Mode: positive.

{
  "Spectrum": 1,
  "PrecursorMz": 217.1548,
  "peak_list": {"70.066": [20.3, "C4H8N+"],"72.082": [100.0, "C4H10N+"],"73.086": 4.2,"116.071": [65.1, "C5H10NO2+"],"117.074": 3.1,"118.087": [5.0, "C5H12NO2+ loss of C5H9NO"],"160.076": 5.1}
}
Best ion formula, uncertain: C10H21N2O3+. The call may need more than this one scan. Estimated probability 0.72. Eluted at 0.5 min.
Structure candidates for C10H20N2O3 [M+H]+, most likely first: Valylvaline, CC(C)C(N)C(=O)NC(C(=O)O)C(C)C: 0.10 | none of these: 0.90

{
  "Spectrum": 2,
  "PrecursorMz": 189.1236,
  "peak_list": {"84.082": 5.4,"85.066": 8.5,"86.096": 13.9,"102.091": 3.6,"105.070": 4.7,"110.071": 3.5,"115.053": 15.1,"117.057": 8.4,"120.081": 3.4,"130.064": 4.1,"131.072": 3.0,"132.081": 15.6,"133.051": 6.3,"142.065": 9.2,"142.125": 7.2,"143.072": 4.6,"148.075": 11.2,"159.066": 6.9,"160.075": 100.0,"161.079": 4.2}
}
Ion C8H17N2O3+, likely [M+H]+ of C8H16N2O3; structure open. Some main peaks are unassigned, so the spectrum may be mixed. Eluted at 0.4 min.

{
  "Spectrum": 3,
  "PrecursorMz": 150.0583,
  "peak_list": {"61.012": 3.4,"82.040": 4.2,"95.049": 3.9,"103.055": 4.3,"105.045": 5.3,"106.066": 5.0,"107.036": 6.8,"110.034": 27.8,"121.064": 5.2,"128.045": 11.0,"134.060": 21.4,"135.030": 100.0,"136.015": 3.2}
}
Best ion formula, uncertain: C5H12NO2S+. The call may need more than this one scan. Some main peaks are unassigned, so the spectrum may be mixed. Eluted at 0.3 min.

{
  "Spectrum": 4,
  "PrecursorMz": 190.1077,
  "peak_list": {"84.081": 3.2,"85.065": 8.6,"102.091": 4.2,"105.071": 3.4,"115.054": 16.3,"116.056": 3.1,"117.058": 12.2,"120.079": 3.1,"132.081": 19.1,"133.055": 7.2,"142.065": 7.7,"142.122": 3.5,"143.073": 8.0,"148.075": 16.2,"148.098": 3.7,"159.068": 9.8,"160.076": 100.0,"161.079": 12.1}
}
Best ion formula, uncertain: C8H16NO4+. The call may need more than this one scan. Some main peaks are unassigned, so the spectrum may be mixed. Eluted at 0.5 min.

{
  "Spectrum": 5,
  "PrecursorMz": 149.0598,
  "peak_list": {"77.039": [12.1, "C6H5+ loss of C3H4O2"],"79.054": [10.4, "C6H7+ loss of C3H2O2"],"91.055": 17.0,"93.070": [7.8, "C7H9+ loss of C2O2"],"95.049": [21.5, "C6H7O+ loss of C3H2O"],"103.054": [100.0, "C8H7+ loss of CH2O2"],"104.058": 5.6,"105.045": 46.7,"105.074": 4.8,"106.063": 6.3,"107.047": 6.9,"108.056": 10.9,"117.058": 5.5,"118.064": 17.3,"119.048": 5.1,"119.072": 6.4,"120.056": 5.8,"120.081": 4.9,"121.064": 28.4,"134.061": 5.3,"135.033": 6.7,"135.067": 7.9}
}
Ion C9H9O2+, likely [M+H]+ of C9H8O2; structure open. Estimated probability 0.81. Eluted at 0.5 min.
Structure candidates for C9H8O2 [M+H]+, most likely first: 3-Isochromanone, O=C1Cc2ccccc2CO1: 0.10 | 3,4-dihydroisocoumarin, O=C1OCCc2ccccc21: 0.06 | Cinnamic acid, O=C(O)C=Cc1ccccc1: 0.03 | none of these: 0.81

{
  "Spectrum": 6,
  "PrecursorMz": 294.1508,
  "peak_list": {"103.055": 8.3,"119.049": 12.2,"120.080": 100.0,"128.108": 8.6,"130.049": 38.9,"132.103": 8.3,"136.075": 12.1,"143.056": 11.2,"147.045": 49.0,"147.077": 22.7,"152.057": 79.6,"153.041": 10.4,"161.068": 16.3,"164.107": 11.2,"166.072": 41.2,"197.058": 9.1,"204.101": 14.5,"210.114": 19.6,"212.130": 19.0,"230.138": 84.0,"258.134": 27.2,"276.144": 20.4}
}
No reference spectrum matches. Formula: undetermined. Fragments with one fitting formula: 164.107 C10H14NO+, 120.080 C8H10N+, 103.055 C8H7+. Often a marker: 120.080 (phenylalanine immonium); isomers are possible. Eluted at 0.5 min.

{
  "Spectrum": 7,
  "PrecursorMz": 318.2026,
  "peak_list": {"72.082": 32.9,"84.045": [8.2, "C4H6NO+"],"86.097": [100.0, "C5H12N+"],"116.071": [6.3, "C5H10NO2+"],"120.079": 15.3,"126.056": [8.1, "C6H8NO2+"],"128.108": [7.9, "C7H14NO+"],"129.067": 6.6,"130.051": [9.9, "C5H8NO3+"],"138.055": [9.9, "C7H8NO2+"],"154.048": 8.9,"157.134": [6.8, "C8H17N2O+"],"164.109": 16.2,"166.121": 13.4,"171.148": 15.7,"173.129": [22.7, "C8H17N2O2+"],"182.117": [12.5, "C10H16NO2+"],"185.166": [43.8, "C10H21N2O+"],"197.129": [15.7, "C10H17N2O2+"],"200.128": [63.5, "C10H18NO3+"],"219.133": [9.9, "C9H19N2O4+ loss of C5H9NO"],"267.133": 25.7}
}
Best ion formula, uncertain: C14H28N3O5+. Estimated probability 0.52. Eluted at 0.5 min.
Structure candidates for C14H27N3O5 [M+H]+, most likely first: Leu-Val-Ser, CC(C)CC(N)C(=O)NC(C(=O)NC(CO)C(=O)O)C(C)C: 0.15 | Val-Leu-Ser, CC(C)CC(NC(=O)C(N)C(C)C)C(=O)NC(CO)C(=O)O: 0.08 | Leu-Ser-Val, CC(C)CC(N)C(=O)NC(CO)C(=O)NC(C(=O)O)C(C)C: 0.05 | Val-Ile-Ser, CCC(C)C(NC(=O)C(N)C(C)C)C(=O)NC(CO)C(=O)O: 0.04 | Ser-Ile-Val, CCC(C)C(NC(=O)C(N)CO)C(=O)NC(C(=O)O)C(C)C: 0.04 | none of these: 0.64

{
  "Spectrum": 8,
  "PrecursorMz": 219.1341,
  "peak_list": {"69.070": [6.0, "C5H9+"],"70.066": [21.4, "C4H8N+"],"72.081": [6.2, "C4H10N+"],"74.061": [15.4, "C3H8NO+"],"84.044": [4.5, "C4H6NO+"],"86.097": [100.0, "C5H12N+"],"87.099": 5.7,"88.039": 3.8,"96.083": 4.1,"103.054": [4.0, "C8H7+"],"104.052": 3.7,"114.056": [5.8, "C5H8NO2+"],"116.071": [53.3, "C5H10NO2+"],"117.072": 5.2,"130.065": [50.8, "C9H8N+ loss of H11NO4"],"132.044": 51.0,"142.086": 3.2,"148.075": [4.5, "C9H10NO+ loss of H9NO3"],"156.104": 3.6,"157.075": 15.1,"158.060": 42.0,"175.087": 12.6}
}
Ion C9H19N2O4+, likely [M+H]+ of C9H18N2O4; structure open. Likely class: Carboxylic acids and derivatives. Estimated probability 0.80. Eluted at 0.3 min.

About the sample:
Source given for the study: food metagenome
Mass spectrometer: maXis
Sample: method: dilution 1x; extract: ethanol
Data set: GFOP - Food - Plate16 fruit/veg
MassIVE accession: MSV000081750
